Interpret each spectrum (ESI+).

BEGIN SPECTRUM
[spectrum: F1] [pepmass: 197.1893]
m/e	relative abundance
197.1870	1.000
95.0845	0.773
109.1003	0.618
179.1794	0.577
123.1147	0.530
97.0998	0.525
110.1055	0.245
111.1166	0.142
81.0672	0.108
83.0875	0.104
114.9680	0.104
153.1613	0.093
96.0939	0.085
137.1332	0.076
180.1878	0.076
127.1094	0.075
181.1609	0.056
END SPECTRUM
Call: Losses from the precursor: H2O to 179.1794. Formula candidates: C13H25O+ (score 0.95, explains 59%). If right, neutral C13H24O, [M+H]+. If C13H25O+: main product ions: 179.1794 C13H23+, 137.1332 C10H17+, 111.1166 C8H15+, 109.1003 C8H13+, 97.0998 C7H13+, 95.0845 C7H11+. Elutes at 393 s.

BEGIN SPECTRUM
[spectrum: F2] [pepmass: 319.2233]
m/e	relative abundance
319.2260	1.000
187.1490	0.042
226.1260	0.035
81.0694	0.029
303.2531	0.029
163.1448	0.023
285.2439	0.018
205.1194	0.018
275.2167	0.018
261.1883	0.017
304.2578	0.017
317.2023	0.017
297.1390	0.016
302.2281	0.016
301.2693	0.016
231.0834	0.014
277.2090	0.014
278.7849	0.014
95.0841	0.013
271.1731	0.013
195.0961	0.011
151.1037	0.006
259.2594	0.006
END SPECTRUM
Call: Tentative composition C18H32NaO3+. A better scan would help confirm this. Elutes at 393 s.

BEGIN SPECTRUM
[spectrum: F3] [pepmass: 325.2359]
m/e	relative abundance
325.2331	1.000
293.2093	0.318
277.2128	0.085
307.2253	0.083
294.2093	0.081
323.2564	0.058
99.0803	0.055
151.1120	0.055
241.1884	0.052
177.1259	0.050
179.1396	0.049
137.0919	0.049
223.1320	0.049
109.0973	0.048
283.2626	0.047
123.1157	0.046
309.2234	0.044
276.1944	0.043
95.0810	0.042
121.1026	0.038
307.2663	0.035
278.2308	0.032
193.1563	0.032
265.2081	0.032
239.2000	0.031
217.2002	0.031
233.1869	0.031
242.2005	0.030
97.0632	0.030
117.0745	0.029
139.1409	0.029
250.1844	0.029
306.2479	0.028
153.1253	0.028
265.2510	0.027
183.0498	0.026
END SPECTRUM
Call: Losses from the precursor: H2O to 307.2253, CH4O to 293.2093. Formula candidates: C19H33O4+ (score 0.83, explains 40%). If right, neutral C19H32O4, [M+H]+. If C19H33O4+: assigned ions: 307.2253 C19H31O3+, 293.2093 C18H29O3+, 239.2000 C15H27O2+, 223.1320 C13H19O3+, 177.1259 C12H17O+, 151.1120 C10H15O+, 123.1157 C9H15+, 99.0803 C6H11O+. Elutes at 394 s.

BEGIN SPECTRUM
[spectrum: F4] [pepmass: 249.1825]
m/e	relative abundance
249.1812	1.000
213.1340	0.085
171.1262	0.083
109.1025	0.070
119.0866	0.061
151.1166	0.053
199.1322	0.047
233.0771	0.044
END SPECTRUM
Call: Ion formula C14H26NaO2+; adduct and structure open. This ion alone may not settle the call. Elutes at 394 s.

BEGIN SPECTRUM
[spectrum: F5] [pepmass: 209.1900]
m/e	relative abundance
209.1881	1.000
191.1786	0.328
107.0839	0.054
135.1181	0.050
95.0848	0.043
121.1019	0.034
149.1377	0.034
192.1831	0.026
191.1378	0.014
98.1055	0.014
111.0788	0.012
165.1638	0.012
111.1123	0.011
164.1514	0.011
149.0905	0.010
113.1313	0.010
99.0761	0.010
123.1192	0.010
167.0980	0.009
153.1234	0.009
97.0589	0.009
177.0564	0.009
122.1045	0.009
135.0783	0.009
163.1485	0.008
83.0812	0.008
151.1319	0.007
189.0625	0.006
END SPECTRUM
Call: Ion formula C14H25O+; adduct and structure open. A better scan would help confirm this. Confidence 0.98. Elutes at 395 s.
Peaks:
  209.1881 C14H25O+ (precursor)
  191.1786 C14H23+ loss of H2O
  121.1019 C9H13+ loss of C5H12O
  95.0848 C7H11+ loss of C7H14O

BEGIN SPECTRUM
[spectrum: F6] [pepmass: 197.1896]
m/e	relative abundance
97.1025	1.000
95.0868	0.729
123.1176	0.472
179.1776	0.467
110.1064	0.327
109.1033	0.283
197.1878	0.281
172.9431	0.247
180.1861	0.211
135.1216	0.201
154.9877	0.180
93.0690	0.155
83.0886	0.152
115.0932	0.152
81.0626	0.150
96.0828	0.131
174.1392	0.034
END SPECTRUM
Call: Ion formula C13H25O+; adduct and structure open. A better scan would help confirm this. Elutes at 395 s.

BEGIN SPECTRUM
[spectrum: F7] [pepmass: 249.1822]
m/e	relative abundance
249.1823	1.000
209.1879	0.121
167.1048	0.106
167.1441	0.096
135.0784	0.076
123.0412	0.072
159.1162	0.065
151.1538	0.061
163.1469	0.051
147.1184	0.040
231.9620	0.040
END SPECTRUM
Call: Tentative composition C14H26NaO2+. Confidence 0.52. Elutes at 395 s.
Possible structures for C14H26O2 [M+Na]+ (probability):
  20% 3-Hexenyl octanoate, CCC=CCCOC(=O)CCCCCCC
  5% Rhodinyl butyrate, C=C(C)CCCC(C)CCOC(=O)CCC
  75% not listed
Peaks:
  249.1823 C14H26NaO2+ (precursor)
  167.1048 C8H16NaO2+ loss of C6H10
  163.1469 C12H19+ loss of C2H7NaO2
  135.0784 C7H12NaO+ loss of C7H14O
  123.0412 C5H8NaO2+ loss of C9H18

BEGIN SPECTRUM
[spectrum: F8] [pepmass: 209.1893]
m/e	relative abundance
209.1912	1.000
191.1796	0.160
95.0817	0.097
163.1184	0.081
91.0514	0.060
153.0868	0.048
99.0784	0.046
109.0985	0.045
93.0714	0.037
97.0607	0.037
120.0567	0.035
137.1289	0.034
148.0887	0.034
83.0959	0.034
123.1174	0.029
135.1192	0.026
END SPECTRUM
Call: Ion C14H25O+, likely [M+H]+ of C14H24O; structure open. Elutes at 397 s.

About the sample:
Sample origin: Homo sapiens
MS platform: maXis
Preparation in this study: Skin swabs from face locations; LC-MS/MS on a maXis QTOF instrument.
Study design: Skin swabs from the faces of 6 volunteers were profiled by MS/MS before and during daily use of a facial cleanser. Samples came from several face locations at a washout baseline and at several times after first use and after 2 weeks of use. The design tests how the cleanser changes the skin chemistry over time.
Material: facial skin swab
Time: day 14, 24 hours after use
Treatment: Colgate facial cleanser
Study: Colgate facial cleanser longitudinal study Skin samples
Keywords: Facial cleanser, skin, temporal
